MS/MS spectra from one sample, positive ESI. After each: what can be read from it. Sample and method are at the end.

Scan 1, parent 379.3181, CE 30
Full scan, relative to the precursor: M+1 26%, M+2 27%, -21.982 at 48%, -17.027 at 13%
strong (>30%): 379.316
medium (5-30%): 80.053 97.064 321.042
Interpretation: Ion formula C22H44NaO3+; adduct and structure open. Another ion of the same compound would help confirm this. Retention 5.0 min.

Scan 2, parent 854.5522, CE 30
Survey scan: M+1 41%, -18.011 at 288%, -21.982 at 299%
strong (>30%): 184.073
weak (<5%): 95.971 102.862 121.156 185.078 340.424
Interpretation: Best ion formula, uncertain: C46H81NO11P+. A better scan would help confirm this. Confidence 0.70. Retention 5.0 min.
Peaks: 184.073: C5H15NO4P+

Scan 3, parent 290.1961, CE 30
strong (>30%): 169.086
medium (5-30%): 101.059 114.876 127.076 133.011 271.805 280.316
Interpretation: Best ion formula, uncertain: C14H28NO5+. A better scan would help confirm this. Some main peaks are unassigned, so the spectrum may be mixed. The spectrum may be mixed. Retention 5.0 min.

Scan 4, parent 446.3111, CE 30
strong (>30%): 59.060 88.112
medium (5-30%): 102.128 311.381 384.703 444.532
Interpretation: Small ions: 102.128 C6H16N+, 88.112 C5H14N+, 59.060 C2H7N2+. The spectrum may be mixed. Retention 5.0 min.

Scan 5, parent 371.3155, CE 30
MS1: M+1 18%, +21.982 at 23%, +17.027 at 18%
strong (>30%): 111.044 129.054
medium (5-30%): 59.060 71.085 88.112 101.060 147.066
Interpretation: [M+H]+ of C22H42O4; best candidate, uncertain: Di(2-ethylhexyl) adipate, CCCCC(CC)COC(=O)CCCCC(=O)OCC(CC)CCCC. Class: Fatty Acyls. Confidence 0.55. Retention 5.0 min.
Candidates for C22H42O4 [M+H]+, with the chance of each: 55% Di(2-ethylhexyl) adipate, CCCCC(CC)COC(=O)CCCCC(=O)OCC(CC)CCCC; 12% Dioctyl adipate, CCCCCCCCOC(=O)CCCCC(=O)OCCCCCCCC; 4% bis(6-methylheptyl) hexanedioate, CC(C)CCCCCOC(=O)CCCCC(=O)OCCCCCC(C)C; 29% not listed
Peaks: 71.085: C5H11+; 101.060: C5H9O2+; 111.044: C6H7O2+; 129.054: C6H9O3+; 147.066: C6H11O4+

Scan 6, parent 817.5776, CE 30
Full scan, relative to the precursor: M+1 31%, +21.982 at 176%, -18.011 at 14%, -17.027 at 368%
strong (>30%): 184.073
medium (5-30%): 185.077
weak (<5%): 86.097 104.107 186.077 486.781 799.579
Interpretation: Probably PC 36:3;O2, C44H82NO10P, as [M+H]+. The selected precursor is its M+1 isotope peak. Confidence 0.76. Retention 5.0 min.

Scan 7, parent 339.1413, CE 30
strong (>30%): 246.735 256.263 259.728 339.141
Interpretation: Ion formula C15H24NaO7+; adduct and structure open. Another ion of the same compound would help confirm this. Some main peaks are unassigned, so the spectrum may be mixed. The spectrum may be mixed. Retention 5.0 min.

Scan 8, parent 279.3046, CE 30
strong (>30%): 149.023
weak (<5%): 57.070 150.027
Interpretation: Ion formula C20H39+; adduct and structure open. A better scan would help confirm this. Some main peaks are unassigned, so the spectrum may be mixed. The spectrum may be mixed. Retention 5.0 min.

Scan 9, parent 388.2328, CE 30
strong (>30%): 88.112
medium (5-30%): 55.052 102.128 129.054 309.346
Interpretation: Best ion formula, uncertain: C19H34NO7+. A better scan would help confirm this. Confidence 0.83. The spectrum may be mixed. Retention 5.0 min.
Peaks: 88.112: C5H14N+; 102.128: C6H16N+; 129.054: C6H9O3+

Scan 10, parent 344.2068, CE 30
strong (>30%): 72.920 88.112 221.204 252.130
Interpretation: Best ion formula, uncertain: C17H30NO6+. Another ion of the same compound would help confirm this. Some main peaks are unassigned, so the spectrum may be mixed. The spectrum may be mixed. Retention 5.0 min.

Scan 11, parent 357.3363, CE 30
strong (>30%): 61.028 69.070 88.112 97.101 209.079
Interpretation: Best ion formula, uncertain: C22H45O3+. Confidence 0.64. The spectrum may be mixed. Retention 5.0 min.
Candidates for C22H44O3 [M+H]+, with the chance of each: 11% 9-hydroxydocosanoic acid, CCCCCCCCCCCCCC(O)CCCCCCCC(=O)O; 6% 13-hydroxydocosanoic acid, CCCCCCCCCC(O)CCCCCCCCCCCC(=O)O; 5% [7-(3,7-dimethyloctoxy)-3,7-dimethyloctyl] acetate, CC(=O)OCCC(C)CCCC(C)(C)OCCC(C)CCCC(C)C; 78% not listed
Peaks: 61.028: C2H5O2+; 69.070: C5H9+; 97.101: C7H13+

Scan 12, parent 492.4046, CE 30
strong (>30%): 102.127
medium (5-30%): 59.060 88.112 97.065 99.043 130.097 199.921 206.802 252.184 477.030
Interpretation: Best ion formula, uncertain: C30H54NO4+. Confidence 0.65. The spectrum may be mixed. Retention 5.0 min.
Peaks: 88.112: C5H14N+; 97.065: C6H9O+; 99.043: C5H7O2+; 102.127: C6H16N+

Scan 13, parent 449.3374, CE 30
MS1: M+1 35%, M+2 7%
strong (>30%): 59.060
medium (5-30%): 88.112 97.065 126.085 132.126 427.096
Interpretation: Best ion formula, uncertain: C26H45N2O4+. A better scan would help confirm this. Confidence 0.83. Retention 5.0 min.
Peaks: 59.060: C2H7N2+; 88.112: C5H14N+; 97.065: C6H9O+

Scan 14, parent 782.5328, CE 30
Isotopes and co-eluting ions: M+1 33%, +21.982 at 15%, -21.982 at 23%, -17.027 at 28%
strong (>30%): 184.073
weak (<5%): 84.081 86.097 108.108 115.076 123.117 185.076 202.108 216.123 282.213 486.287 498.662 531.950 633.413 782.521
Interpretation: Best ion formula, uncertain: C43H77NO9P+. Retention 5.0 min.
Peaks: 184.073: C5H15NO4P+; 216.123: C10H18NO4+

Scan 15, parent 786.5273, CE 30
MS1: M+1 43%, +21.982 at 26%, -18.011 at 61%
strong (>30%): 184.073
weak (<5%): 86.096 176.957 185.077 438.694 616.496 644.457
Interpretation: Best ion formula, uncertain: C42H77NO10P+. Class: Glycerophospholipids. Confidence 0.79. Retention 5.0 min.
Peaks: 86.096: C5H12N+; 184.073: C5H15NO4P+

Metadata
Instrument: Thermo Orbitrap ID-X Tribrid
Sample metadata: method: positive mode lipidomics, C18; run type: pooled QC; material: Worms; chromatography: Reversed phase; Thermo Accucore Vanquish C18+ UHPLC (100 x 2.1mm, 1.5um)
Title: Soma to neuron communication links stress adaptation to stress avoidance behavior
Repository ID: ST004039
